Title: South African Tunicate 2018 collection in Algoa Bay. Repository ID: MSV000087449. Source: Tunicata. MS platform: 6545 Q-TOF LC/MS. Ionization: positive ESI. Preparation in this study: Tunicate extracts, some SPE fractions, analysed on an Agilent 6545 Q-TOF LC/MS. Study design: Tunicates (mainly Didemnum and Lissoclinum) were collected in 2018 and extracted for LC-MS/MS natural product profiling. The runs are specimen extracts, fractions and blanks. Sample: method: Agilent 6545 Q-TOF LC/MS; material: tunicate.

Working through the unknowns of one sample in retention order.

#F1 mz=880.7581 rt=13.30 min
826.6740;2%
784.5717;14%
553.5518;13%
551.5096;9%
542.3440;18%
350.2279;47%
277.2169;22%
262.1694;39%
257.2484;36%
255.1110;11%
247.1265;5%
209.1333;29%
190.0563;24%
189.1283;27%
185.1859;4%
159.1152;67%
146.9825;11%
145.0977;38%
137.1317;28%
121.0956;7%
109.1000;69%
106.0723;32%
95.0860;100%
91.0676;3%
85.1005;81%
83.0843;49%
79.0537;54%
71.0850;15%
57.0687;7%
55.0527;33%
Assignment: Small ions: 137.1317 C10H17+, 95.0860 C7H11+, 85.1005 C6H13+, 79.0537 C6H7+, 71.0850 C5H11+.

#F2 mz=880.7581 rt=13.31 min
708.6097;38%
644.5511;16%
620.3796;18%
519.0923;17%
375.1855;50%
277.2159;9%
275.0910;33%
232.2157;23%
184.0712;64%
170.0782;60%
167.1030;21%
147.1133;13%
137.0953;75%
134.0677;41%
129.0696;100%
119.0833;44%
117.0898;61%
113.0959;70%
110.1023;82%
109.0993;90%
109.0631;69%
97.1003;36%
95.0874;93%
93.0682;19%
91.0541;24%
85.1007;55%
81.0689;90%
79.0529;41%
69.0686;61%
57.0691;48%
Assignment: Small ions: 129.0696 C10H9+, 97.1003 C7H13+, 91.0541 C7H7+, 85.1007 C6H13+, 57.0691 C4H9+.

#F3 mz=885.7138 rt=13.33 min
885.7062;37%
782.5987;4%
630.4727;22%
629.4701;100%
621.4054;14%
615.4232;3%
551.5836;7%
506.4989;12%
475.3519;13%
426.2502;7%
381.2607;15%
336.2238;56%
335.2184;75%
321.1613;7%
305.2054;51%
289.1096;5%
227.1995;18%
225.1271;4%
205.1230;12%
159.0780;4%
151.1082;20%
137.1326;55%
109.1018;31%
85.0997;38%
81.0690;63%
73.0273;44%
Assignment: Small ions: 137.1326 C10H17+, 109.1018 C8H13+, 81.0690 C6H9+.

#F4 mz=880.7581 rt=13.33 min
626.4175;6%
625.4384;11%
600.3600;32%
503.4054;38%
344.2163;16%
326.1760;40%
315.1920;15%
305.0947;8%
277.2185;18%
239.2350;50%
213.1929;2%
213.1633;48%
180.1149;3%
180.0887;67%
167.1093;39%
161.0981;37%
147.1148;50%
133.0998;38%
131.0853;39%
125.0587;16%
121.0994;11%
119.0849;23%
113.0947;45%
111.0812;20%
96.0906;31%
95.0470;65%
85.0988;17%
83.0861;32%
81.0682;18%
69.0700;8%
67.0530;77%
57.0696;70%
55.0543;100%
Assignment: Small ions: 131.0853 C10H11+, 119.0849 C9H11+, 111.0812 C7H11O+, 83.0861 C6H11+, 69.0700 C5H9+, 57.0696 C4H9+, 55.0543 C4H7+.

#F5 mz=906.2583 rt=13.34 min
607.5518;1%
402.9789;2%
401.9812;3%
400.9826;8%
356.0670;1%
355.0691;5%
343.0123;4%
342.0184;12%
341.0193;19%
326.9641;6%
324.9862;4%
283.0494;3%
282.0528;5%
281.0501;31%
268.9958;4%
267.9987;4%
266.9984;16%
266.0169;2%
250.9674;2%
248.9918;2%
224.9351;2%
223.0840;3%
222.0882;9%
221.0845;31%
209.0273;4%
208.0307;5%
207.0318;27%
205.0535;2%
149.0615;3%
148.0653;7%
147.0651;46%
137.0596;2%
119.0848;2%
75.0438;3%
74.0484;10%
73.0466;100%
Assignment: Reads as siloxane background ion. (p = 0.95)

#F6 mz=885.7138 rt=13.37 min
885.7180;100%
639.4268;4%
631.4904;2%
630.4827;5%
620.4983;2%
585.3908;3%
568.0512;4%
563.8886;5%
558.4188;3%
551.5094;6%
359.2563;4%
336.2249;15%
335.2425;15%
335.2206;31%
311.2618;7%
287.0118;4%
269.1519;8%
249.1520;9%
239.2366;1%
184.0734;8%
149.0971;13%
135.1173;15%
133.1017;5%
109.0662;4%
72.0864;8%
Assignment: Small ions: 135.1173 C10H15+, 133.1017 C10H13+.

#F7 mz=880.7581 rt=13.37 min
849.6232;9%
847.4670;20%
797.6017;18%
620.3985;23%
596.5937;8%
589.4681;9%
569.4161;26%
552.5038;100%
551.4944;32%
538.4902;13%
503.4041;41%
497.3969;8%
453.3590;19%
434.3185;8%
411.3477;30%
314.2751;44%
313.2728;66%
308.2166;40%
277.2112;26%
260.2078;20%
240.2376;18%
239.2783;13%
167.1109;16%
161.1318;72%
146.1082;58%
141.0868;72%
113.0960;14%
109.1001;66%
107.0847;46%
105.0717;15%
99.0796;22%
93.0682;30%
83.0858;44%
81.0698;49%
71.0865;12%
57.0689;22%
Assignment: Small ions: 161.1318 C12H17+, 107.0847 C8H11+, 83.0858 C6H11+, 81.0698 C6H9+.

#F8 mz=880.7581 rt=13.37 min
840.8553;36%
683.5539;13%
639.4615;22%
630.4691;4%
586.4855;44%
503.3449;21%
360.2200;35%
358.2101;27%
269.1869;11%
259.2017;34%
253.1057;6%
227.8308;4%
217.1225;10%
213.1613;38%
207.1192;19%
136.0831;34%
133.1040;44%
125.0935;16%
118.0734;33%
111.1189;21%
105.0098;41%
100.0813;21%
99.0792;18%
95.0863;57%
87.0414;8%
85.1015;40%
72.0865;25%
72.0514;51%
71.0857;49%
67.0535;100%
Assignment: Small ions: 95.0863 C7H11+, 85.1015 C6H13+, 71.0857 C5H11+, 67.0535 C5H7+.

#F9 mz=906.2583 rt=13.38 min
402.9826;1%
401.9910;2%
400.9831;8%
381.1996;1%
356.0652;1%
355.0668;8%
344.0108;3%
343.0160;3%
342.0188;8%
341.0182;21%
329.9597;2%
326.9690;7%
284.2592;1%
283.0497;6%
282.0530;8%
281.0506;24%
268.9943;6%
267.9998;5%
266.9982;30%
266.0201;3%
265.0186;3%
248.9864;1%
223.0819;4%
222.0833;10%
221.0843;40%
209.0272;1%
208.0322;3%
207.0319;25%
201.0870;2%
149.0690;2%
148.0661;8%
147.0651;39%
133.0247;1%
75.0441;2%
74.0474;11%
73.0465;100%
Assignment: Reads as siloxane background ion. (p = 0.95)

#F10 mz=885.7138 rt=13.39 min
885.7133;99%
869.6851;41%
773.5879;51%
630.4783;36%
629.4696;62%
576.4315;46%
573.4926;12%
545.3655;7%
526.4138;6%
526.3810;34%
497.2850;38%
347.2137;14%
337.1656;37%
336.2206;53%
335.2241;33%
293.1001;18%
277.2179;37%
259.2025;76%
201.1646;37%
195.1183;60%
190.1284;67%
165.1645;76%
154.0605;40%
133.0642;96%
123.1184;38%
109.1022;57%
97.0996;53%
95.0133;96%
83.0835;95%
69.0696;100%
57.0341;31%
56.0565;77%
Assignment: Small ions: 165.1645 C12H21+, 154.0605 C6H8N3O2+, 95.0133 C5H3O2+, 69.0696 C5H9+, 57.0341 C3H5O+.

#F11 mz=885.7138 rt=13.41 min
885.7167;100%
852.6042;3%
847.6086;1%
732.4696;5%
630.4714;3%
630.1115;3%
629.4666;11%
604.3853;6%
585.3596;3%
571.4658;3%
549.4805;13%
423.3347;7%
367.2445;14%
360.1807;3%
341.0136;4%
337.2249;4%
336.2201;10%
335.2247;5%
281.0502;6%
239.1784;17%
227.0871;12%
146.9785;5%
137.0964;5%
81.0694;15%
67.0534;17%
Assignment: Small ions: 137.0964 C9H13O+, 81.0694 C6H9+, 67.0534 C5H7+.

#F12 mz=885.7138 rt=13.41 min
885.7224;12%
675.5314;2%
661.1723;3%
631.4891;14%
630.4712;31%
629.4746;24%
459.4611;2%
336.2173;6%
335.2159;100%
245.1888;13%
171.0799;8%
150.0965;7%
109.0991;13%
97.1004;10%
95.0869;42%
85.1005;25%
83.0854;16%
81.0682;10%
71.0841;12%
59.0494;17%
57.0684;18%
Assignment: Small ions: 97.1004 C7H13+, 85.1005 C6H13+, 83.0854 C6H11+, 59.0494 C3H7O+.

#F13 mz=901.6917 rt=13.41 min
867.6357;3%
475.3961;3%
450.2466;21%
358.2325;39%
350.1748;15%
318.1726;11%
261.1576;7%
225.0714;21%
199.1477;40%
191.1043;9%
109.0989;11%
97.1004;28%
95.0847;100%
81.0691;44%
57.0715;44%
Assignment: Small ions: 97.1004 C7H13+, 95.0847 C7H11+, 81.0691 C6H9+.

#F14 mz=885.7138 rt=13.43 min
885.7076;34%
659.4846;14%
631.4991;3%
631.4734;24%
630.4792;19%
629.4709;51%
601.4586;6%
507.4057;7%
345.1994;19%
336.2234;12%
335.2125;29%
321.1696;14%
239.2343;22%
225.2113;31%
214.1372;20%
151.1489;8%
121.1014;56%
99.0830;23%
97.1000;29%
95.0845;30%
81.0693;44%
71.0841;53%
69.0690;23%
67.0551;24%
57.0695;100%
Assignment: Small ions: 151.1489 C11H19+, 121.1014 C9H13+, 81.0693 C6H9+, 69.0690 C5H9+, 67.0551 C5H7+, 57.0695 C4H9+.

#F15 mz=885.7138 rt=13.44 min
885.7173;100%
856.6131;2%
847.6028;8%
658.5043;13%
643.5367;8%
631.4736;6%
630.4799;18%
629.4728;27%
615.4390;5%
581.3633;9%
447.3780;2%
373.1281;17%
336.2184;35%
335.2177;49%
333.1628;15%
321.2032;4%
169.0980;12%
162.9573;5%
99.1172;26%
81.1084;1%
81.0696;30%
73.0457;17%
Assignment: Small ions: 99.1172 C7H15+, 81.0696 C6H9+.

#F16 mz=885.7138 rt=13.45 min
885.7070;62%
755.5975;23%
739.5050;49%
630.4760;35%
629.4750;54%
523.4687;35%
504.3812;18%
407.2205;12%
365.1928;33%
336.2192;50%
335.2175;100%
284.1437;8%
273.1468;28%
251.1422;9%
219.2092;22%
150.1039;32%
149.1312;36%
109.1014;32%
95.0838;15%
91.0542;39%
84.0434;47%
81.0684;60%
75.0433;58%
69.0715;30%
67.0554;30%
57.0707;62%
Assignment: Small ions: 109.1014 C8H13+, 91.0542 C7H7+, 75.0433 C3H7O2+, 57.0707 C4H9+.
